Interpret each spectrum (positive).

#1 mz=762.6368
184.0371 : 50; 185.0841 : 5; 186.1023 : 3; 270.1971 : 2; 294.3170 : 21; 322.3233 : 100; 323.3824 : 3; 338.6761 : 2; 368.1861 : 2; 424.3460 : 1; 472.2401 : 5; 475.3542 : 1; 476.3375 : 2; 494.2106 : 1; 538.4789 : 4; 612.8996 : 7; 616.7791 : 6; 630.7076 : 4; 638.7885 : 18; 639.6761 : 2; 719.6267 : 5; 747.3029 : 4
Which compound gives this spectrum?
Probably PC O-35:0, C43H88NO7P, as [M+H]+. This scan alone may not settle the call. Estimated probability 0.71. RT 61.6 min.
Peak formulas, by exact mass: 294.3170 C20H40N+; 184.0371 C4H11NO5P+

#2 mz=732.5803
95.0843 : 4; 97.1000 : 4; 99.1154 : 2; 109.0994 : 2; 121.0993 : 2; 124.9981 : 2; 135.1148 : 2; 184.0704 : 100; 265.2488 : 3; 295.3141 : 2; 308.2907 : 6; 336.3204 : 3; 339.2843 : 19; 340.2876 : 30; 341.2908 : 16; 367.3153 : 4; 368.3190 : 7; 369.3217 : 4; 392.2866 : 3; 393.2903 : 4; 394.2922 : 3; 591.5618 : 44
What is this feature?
Best ion formula, uncertain: C41H81NO7P+. What was isolated is the M+2 isotope of that ion. RT 61.8 min.

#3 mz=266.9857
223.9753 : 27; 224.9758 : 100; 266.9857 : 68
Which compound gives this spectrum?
Reads as inorganic or metal-containing ion. Estimated probability 0.80. RT 62.1 min.

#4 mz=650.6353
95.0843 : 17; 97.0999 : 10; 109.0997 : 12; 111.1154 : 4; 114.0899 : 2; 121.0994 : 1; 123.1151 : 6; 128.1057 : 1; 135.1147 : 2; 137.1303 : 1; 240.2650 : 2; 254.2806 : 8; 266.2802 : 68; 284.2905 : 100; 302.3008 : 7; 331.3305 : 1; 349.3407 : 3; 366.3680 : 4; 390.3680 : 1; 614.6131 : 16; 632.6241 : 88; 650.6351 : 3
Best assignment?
Mass differences fit H2O to 632.6241, 2 H2O to 614.6131. Formula: undetermined. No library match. RT 62.1 min.

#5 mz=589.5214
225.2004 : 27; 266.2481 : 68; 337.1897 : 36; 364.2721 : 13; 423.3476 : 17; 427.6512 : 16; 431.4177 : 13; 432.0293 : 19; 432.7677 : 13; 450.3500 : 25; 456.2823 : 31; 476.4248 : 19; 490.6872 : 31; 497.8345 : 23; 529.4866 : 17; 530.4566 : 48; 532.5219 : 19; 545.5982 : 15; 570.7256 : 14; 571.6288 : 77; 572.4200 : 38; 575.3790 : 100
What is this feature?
Best ion formula, uncertain: C38H69O4+. This scan alone may not settle the call. RT 62.3 min.

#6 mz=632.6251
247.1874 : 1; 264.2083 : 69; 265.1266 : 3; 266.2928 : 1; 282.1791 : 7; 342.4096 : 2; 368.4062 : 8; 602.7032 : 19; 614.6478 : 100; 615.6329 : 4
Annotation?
Best ion formula, uncertain: C42H80NO2+. What was isolated is the M+2 isotope of that ion. RT 62.5 min.

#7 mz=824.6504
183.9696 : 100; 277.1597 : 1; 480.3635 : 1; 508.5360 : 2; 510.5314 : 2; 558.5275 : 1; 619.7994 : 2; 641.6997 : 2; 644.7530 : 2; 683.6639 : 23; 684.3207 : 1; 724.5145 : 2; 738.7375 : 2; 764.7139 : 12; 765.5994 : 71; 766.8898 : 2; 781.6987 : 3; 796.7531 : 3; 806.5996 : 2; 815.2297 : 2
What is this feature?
Best ion formula, uncertain: C48H91NO7P+. This scan alone may not settle the call. Much of the strong signal is not assigned to this ion. RT 62.7 min.

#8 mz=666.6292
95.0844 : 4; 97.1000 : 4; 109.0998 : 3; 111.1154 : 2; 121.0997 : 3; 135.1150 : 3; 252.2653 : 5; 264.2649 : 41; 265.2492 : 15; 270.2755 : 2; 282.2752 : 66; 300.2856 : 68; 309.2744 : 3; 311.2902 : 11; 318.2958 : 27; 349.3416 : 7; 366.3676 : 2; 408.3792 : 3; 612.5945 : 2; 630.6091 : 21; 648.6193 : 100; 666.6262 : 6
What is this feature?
Mass differences fit H2O to 648.6193, 2 H2O to 630.6091. Formula: undetermined. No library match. RT 62.8 min.

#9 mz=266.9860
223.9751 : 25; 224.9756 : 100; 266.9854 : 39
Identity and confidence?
Reads as inorganic or metal-containing ion. Estimated probability 0.80. RT 63.1 min.

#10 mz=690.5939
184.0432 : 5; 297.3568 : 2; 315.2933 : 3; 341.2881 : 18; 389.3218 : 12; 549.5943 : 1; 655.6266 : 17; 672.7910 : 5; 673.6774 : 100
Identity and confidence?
Reads as inorganic or metal-containing ion. This scan alone may not settle the call. Estimated probability 0.78. RT 63.4 min.

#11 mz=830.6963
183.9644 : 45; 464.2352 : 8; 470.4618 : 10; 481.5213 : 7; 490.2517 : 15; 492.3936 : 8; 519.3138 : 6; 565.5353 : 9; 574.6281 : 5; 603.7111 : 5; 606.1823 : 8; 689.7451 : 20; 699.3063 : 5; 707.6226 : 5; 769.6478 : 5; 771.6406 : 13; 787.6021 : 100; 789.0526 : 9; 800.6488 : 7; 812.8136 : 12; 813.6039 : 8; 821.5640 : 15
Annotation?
Best ion formula, uncertain: C48H97NO7P+. This scan alone may not settle the call. RT 63.7 min.

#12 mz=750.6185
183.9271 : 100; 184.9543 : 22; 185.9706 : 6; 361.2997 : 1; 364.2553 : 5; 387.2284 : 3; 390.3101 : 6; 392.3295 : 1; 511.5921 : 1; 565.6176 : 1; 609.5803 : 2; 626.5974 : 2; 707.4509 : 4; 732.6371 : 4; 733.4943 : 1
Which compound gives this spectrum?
Best ion formula, uncertain: C42H87NO7P+. What was isolated is the M+2 isotope of that ion. RT 63.7 min.

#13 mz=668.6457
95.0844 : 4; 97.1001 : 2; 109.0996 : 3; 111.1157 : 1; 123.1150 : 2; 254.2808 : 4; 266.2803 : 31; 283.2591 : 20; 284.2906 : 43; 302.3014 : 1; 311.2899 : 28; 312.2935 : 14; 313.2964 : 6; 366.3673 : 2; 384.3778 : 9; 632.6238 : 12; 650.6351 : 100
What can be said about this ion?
Best ion formula, uncertain: C42H84NO4+. What was isolated is the M+2 isotope of that ion. RT 63.7 min.

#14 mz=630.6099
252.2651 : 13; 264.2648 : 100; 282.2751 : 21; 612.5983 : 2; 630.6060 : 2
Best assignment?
Reads as inorganic or metal-containing ion. This scan alone may not settle the call. Estimated probability 0.78. RT 63.7 min.

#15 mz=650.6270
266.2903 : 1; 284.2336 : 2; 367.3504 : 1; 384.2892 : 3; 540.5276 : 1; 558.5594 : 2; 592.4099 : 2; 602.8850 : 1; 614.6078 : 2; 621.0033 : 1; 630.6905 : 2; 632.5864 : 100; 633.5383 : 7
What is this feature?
Reads as inorganic or metal-containing ion. Estimated probability 0.65. RT 63.8 min.

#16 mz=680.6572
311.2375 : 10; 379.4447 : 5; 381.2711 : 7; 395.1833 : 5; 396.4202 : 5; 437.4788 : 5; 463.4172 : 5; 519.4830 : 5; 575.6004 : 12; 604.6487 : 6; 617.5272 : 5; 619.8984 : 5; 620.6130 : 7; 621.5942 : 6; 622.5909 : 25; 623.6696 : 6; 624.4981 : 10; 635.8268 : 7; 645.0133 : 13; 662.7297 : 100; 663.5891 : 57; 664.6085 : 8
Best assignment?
Best ion formula, uncertain: C43H86NO4+. This scan alone may not settle the call. Much of the strong signal is not assigned to this ion. RT 63.9 min.

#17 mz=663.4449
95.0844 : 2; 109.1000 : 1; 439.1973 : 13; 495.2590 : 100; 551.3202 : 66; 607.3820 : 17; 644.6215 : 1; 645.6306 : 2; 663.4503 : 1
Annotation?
Mass differences fit C4H8 to 607.3820. Tentative formulas, best first: C38H63O9+ 0.26. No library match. RT 64.0 min.

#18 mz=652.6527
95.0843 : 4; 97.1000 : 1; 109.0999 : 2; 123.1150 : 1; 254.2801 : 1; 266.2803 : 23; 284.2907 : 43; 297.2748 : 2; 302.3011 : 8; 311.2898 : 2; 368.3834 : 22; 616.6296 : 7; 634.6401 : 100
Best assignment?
Best ion formula, uncertain: C42H84NO3+. What was isolated is the M+2 isotope of that ion. RT 64.1 min.

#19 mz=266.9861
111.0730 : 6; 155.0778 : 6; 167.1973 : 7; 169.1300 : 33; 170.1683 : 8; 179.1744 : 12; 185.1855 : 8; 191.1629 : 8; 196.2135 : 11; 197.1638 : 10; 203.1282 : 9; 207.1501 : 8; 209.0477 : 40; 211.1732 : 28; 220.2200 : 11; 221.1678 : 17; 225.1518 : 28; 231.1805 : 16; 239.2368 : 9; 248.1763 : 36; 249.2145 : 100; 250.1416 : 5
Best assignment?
Reads as inorganic or metal-containing ion. This scan alone may not settle the call. Estimated probability 0.78. RT 64.2 min.

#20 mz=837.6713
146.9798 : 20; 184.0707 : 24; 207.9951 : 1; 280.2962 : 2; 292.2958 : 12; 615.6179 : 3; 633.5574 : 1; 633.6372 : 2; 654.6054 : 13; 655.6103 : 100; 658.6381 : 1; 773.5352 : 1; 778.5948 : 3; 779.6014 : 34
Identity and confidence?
Best ion formula, uncertain: C50H94O7P+. This ion alone may not settle the call. RT 64.5 min.

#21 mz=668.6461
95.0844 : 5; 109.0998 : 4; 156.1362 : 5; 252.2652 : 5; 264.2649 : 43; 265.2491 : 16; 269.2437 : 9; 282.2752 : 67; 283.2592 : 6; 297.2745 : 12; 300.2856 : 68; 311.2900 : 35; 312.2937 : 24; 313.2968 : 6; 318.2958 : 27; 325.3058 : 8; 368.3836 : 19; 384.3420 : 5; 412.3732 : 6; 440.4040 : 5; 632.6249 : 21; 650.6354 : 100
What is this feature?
Mass differences fit H2O to 650.6354, 2 H2O to 632.6249. Formula: undetermined. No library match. RT 64.7 min.

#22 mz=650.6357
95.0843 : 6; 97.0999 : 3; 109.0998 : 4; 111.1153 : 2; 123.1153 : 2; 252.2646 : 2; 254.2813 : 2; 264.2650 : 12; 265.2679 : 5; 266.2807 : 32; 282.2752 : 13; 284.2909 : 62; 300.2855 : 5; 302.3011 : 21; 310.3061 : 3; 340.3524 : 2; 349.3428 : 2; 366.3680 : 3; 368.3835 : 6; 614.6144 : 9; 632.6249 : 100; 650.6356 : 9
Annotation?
Best ion formula, uncertain: C42H82NO3+. What was isolated is the M+2 isotope of that ion. RT 64.9 min.

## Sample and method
Sample origin: Homo sapiens
Instrument: LTQ Orbitrap Velos
Strain: Calu-3
Time: 48 h
Treatment: pandemic H1N1 influenza virus (Cal04)
Method: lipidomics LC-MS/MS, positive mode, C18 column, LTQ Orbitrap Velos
Material: cultured lung cells, lipid extract
Extract: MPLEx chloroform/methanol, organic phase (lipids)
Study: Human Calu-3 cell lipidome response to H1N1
